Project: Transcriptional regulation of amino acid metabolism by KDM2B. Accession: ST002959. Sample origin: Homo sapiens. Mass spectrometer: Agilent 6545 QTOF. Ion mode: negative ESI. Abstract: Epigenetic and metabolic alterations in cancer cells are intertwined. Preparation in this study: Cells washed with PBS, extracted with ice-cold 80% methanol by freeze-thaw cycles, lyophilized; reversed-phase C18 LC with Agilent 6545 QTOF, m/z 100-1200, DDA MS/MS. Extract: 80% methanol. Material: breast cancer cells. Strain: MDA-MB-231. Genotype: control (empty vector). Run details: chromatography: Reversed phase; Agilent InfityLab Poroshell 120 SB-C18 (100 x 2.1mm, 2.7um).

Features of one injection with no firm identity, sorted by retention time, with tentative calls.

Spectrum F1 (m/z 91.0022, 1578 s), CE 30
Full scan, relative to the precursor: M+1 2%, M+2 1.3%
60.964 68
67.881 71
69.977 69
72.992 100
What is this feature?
Reads as inorganic or metal-containing ion.

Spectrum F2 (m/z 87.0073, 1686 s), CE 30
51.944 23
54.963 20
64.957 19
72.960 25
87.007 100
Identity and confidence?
Reads as inorganic or metal-containing ion.

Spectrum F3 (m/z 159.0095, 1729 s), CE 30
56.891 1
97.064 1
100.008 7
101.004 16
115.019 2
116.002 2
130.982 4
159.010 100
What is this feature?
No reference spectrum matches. No confident formula. Mass differences fit HNCO to 116.002, CO2 to 115.019.

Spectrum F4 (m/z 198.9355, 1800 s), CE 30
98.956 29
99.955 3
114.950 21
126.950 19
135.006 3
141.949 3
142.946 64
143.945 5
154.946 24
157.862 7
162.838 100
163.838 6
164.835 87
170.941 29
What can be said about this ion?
Reads as inorganic or metal-containing ion.
